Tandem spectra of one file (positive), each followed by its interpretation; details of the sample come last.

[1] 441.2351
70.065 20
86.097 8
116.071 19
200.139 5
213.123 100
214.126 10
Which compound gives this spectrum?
C20H33N4O7+; most likely C20H32N4O7 as [M+H]+. No structure assigned. It comes off at 198 s.
Fragment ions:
- 213.123 C10H17N2O3+
- 200.139 C9H18N3O2+
- 116.071 C5H10NO2+
- 86.097 C5H12N+
- 70.065 C4H8N+
Structure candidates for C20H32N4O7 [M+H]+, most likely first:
- 0.04 CCC(C)C(NC(=O)C(N)CC(=O)O)C(=O)N1CCCC1C(=O)N1CCCC1C(=O)O (in silico)
- 0.03 CC(C)CC(N)C(=O)NC(CC(=O)O)C(=O)N1CCCC1C(=O)N1CCCC1C(=O)O (in silico)
- 0.03 CC(C)CC(NC(=O)C(N)CC(=O)O)C(=O)N1CCCC1C(=O)N1CCCC1C(=O)O (in silico)
- 0.90 not listed

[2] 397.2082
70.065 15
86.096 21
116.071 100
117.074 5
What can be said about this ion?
C18H29N4O6+; most likely C18H28N4O6 as [M+H]+. No structure assigned. It comes off at 321 s.
Fragment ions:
- 116.071 C5H10NO2+
- 86.096 C5H12N+
- 70.065 C4H8N+
Structure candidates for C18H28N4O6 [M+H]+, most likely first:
- 0.14 CC(C)CC(NC(=O)CNC(=O)C1CCC(=O)N1)C(=O)N1CCCC1C(=O)O (in silico)
- 0.06 CCC(C)C(NC(=O)CNC(=O)C1CCC(=O)N1)C(=O)N1CCCC1C(=O)O (in silico)
- 0.80 not listed

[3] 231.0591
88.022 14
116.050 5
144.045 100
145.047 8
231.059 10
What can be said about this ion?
Tentatively 3-(4,5-dihydro-1,3-thiazole-2-carbonyl)-1H-indole, O=C(C1=NCCS1)c1c[nH]c2ccccc12 (C12H10N2OS, [M+H]+). It comes off at 513 s.
Fragment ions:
- 231.059 C12H11N2OS+ precursor
- 144.045 C9H6NO+ loss of C3H5NS
- 116.050 C8H6N+
- 88.022 C3H6NS+
Structure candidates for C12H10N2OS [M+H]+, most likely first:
- 0.56 3-(4,5-dihydro-1,3-thiazole-2-carbonyl)-1H-indole, O=C(C1=NCCS1)c1c[nH]c2ccccc12
- 0.44 not listed

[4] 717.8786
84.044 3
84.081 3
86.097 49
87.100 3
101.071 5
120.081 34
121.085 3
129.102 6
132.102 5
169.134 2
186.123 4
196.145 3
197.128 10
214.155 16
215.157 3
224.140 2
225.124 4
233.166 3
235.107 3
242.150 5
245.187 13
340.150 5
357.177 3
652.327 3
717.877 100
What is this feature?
Fragments with one fitting formula: 129.102 C6H13N2O+, 120.081 C8H10N+, 101.071 C4H9N2O+, 86.097 C5H12N+, 84.081 C5H10N+, 84.044 C4H6NO+. It comes off at 483 s.

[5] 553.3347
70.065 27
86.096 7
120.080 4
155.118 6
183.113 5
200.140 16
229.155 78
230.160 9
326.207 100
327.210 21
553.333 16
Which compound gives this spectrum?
Tentatively CCC(C)C(NC(=O)C(N)CC(N)=O)C(=O)N1CCCC1C(=O)N1CCCC1C(=O)NC(CC(C)C)C(=O)O or a related isomer (C26H44N6O7, [M+H]+). Class: Polypeptides. It comes off at 371 s.
Fragment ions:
- 553.333 C26H45N6O7+ precursor
- 326.207 C16H28N3O4+
- 229.155 C11H21N2O3+
- 200.140 C9H18N3O2+
- 183.113 C9H15N2O2+
- 155.118 C8H15N2O+
- 120.080 C8H10N+
- 86.096 C5H12N+
- 70.065 C4H8N+
Structure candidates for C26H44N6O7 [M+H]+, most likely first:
- 0.30 CCC(C)C(NC(=O)C(N)CC(N)=O)C(=O)N1CCCC1C(=O)N1CCCC1C(=O)NC(CC(C)C)C(=O)O
- 0.10 CCC(C)C(NC(=O)C1CCCN1C(=O)C1CCCN1C(=O)C(NC(=O)C(N)CC(N)=O)C(C)CC)C(=O)O (in silico)
- 0.60 not listed

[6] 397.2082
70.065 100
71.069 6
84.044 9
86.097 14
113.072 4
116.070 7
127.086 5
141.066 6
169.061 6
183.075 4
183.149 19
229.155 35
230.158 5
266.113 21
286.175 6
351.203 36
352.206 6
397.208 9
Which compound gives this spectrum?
C18H29N4O6+; most likely C18H28N4O6 as [M+H]+. No structure assigned. Class: Polypeptides. It comes off at 290 s.
Fragment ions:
- 397.208 C18H29N4O6+ precursor
- 351.203 C17H27N4O4+ loss of CH2O2
- 286.175 C13H24N3O4+
- 266.113 C12H16N3O4+
- 229.155 C11H21N2O3+
- 183.149 C10H19N2O+
- 169.061 C7H9N2O3+
- 141.066 C6H9N2O2+
- 127.086 C6H11N2O+
- 116.070 C5H10NO2+
- 113.072 C5H9N2O+
- 86.097 C5H12N+
- 84.044 C4H6NO+
- 70.065 C4H8N+
Structure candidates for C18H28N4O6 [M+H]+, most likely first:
- 0.11 CCC(C)C(NC(=O)C1CCCN1C(=O)CNC(=O)C1CCC(=O)N1)C(=O)O (in silico)
- 0.03 CC(C)CC(NC(=O)C1CCCN1C(=O)CNC(=O)C1CCC(=O)N1)C(=O)O (in silico)
- 0.86 not listed

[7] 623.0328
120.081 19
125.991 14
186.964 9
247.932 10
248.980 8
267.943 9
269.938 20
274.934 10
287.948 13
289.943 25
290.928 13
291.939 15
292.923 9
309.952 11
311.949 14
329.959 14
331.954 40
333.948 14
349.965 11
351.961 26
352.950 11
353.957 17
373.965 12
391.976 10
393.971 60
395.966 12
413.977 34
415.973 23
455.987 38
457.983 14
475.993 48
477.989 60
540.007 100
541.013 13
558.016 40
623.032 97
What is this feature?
Fragments with one fitting formula: 120.081 C8H10N+. It comes off at 549 s.

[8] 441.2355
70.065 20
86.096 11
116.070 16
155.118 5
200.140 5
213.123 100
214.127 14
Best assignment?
C20H33N4O7+; most likely C20H32N4O7 as [M+H]+. No structure assigned. It comes off at 258 s.
Fragment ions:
- 213.123 C10H17N2O3+
- 200.140 C9H18N3O2+
- 155.118 C8H15N2O+
- 116.070 C5H10NO2+
- 86.096 C5H12N+
- 70.065 C4H8N+
Structure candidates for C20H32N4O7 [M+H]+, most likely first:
- 0.04 CCC(C)C(NC(=O)C(N)CC(=O)O)C(=O)N1CCCC1C(=O)N1CCCC1C(=O)O (in silico)
- 0.03 CC(C)CC(N)C(=O)NC(CC(=O)O)C(=O)N1CCCC1C(=O)N1CCCC1C(=O)O (in silico)
- 0.03 CC(C)CC(NC(=O)C(N)CC(=O)O)C(=O)N1CCCC1C(=O)N1CCCC1C(=O)O (in silico)
- 0.90 not listed

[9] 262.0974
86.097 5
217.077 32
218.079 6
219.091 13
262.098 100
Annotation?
Tentatively 10H-indolo[3,2-b]quinoline-11-carboxamide, NC(=O)c1c2ccccc2nc2c1[nH]c1ccccc12 (C16H11N3O, [M+H]+). It comes off at 337 s.
Fragment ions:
- 262.098 C16H12N3O+ precursor
- 219.091 C15H11N2+ loss of HNCO
- 217.077 C15H9N2+ loss of CH3NO
Structure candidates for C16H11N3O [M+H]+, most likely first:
- 0.64 10H-indolo[3,2-b]quinoline-11-carboxamide, NC(=O)c1c2ccccc2nc2c1[nH]c1ccccc12
- 0.36 not listed

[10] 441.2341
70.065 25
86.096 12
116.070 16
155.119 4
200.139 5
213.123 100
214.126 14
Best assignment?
C20H33N4O7+; most likely C20H32N4O7 as [M+H]+. No structure assigned. It comes off at 308 s.
Fragment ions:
- 213.123 C10H17N2O3+
- 200.139 C9H18N3O2+
- 155.119 C8H15N2O+
- 116.070 C5H10NO2+
- 86.096 C5H12N+
- 70.065 C4H8N+
Structure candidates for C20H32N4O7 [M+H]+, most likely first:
- 0.04 CCC(C)C(NC(=O)C(N)CC(=O)O)C(=O)N1CCCC1C(=O)N1CCCC1C(=O)O (in silico)
- 0.03 CC(C)CC(N)C(=O)NC(CC(=O)O)C(=O)N1CCCC1C(=O)N1CCCC1C(=O)O (in silico)
- 0.03 CC(C)CC(NC(=O)C(N)CC(=O)O)C(=O)N1CCCC1C(=O)N1CCCC1C(=O)O (in silico)
- 0.90 not listed

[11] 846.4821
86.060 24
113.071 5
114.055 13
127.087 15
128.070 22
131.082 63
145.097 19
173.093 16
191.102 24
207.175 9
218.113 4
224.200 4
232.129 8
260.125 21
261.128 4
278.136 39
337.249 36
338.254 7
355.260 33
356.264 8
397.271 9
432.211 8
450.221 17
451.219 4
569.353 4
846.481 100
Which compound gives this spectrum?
Tentative composition C38H68N7O14+. It comes off at 589 s.
Fragment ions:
- 846.481 C38H68N7O14+ precursor
- 337.249 C19H33N2O3+
- 232.129 C9H18N3O4+
- 224.200 C14H26NO+
- 218.113 C8H16N3O4+
- 207.175 C14H23O+
- 191.102 C7H15N2O4+
- 173.093 C7H13N2O3+
- 145.097 C6H13N2O2+
- 131.082 C5H11N2O2+
- 128.070 C6H10NO2+
- 127.087 C6H11N2O+
- 114.055 C5H8NO2+
- 113.071 C5H9N2O+
- 86.060 C4H8NO+

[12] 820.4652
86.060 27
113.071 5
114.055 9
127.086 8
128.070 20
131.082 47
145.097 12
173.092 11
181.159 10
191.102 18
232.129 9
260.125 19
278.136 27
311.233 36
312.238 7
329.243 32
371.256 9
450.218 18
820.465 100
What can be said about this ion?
Fragments with one fitting formula: 173.092 C7H13N2O3+, 145.097 C6H13N2O2+, 131.082 C5H11N2O2+, 128.070 C6H10NO2+, 114.055 C5H8NO2+, 113.071 C5H9N2O+, 86.060 C4H8NO+. It comes off at 563 s.

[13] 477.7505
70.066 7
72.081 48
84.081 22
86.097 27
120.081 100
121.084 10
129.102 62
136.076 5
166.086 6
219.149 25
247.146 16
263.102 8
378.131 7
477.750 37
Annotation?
Fragments with one fitting formula: 129.102 C6H13N2O+, 120.081 C8H10N+, 86.097 C5H12N+, 84.081 C5H10N+, 72.081 C4H10N+, 70.066 C4H8N+. It comes off at 427 s.

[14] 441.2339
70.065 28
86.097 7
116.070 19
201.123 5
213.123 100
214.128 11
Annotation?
C20H33N4O7+; most likely C20H32N4O7 as [M+H]+. No structure assigned. It comes off at 155 s.
Fragment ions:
- 213.123 C10H17N2O3+
- 201.123 C9H17N2O3+
- 116.070 C5H10NO2+
- 86.097 C5H12N+
- 70.065 C4H8N+
Structure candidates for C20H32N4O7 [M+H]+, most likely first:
- 0.04 CCC(C)C(NC(=O)C(N)CC(=O)O)C(=O)N1CCCC1C(=O)N1CCCC1C(=O)O (in silico)
- 0.03 CC(C)CC(N)C(=O)NC(CC(=O)O)C(=O)N1CCCC1C(=O)N1CCCC1C(=O)O (in silico)
- 0.03 CC(C)CC(NC(=O)C(N)CC(=O)O)C(=O)N1CCCC1C(=O)N1CCCC1C(=O)O (in silico)
- 0.90 not listed

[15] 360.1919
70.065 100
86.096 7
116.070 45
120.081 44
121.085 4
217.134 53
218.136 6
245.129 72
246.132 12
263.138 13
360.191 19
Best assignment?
Likely Phe-Pro-Pro, NC(Cc1ccccc1)C(=O)N1CCCC1C(=O)N1CCCC1C(=O)O or a close isomer (C19H25N3O4, [M+H]+). It comes off at 338 s.
Fragment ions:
- 360.191 C19H26N3O4+ precursor
- 263.138 C14H19N2O3+ loss of C5H7NO
- 245.129 C14H17N2O2+
- 217.134 C13H17N2O+
- 120.081 C8H10N+
- 116.070 C5H10NO2+
- 86.096 C5H12N+
- 70.065 C4H8N+
Structure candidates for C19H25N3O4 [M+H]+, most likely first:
- 0.74 Phe-Pro-Pro, NC(Cc1ccccc1)C(=O)N1CCCC1C(=O)N1CCCC1C(=O)O
- 0.26 not listed

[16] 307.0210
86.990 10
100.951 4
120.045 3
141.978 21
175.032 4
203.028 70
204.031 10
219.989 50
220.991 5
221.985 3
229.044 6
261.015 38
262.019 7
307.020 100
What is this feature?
Tentatively O=C(O)C1CSC(c2csc(-c3ccccc3O)n2)=N1 (C13H10N2O3S2, [M+H]+). It comes off at 538 s.
Fragment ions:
- 307.020 C13H11N2O3S2+ precursor
- 261.015 C12H9N2OS2+ loss of CH2O2
- 229.044 C12H9N2OS+ loss of CH2O2S
- 219.989 C10H6NOS2+ loss of C3H5NO2
- 203.028 C10H7N2OS+
- 175.032 C9H7N2S+
- 141.978 C5H4NS2+
- 120.045 C7H6NO+
- 100.951 C3HS2+
- 86.990 C3H3OS+
Structure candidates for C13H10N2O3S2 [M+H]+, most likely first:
- 0.53 O=C(O)C1CSC(c2csc(-c3ccccc3O)n2)=N1
- 0.06 C=COc1ccc2nc(C3=NC(C(=O)O)CS3)sc2c1
- 0.03 O=C(O)C1CSC(C=Cc2nc3ccc(O)cc3s2)=N1
- 0.38 not listed

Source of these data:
Organism or sample type: Vibrio coralliilyticus
Mass spectrometer: impact II
Sample: material: bacterial culture from coral isolate; extract: dried (lyophilized) material
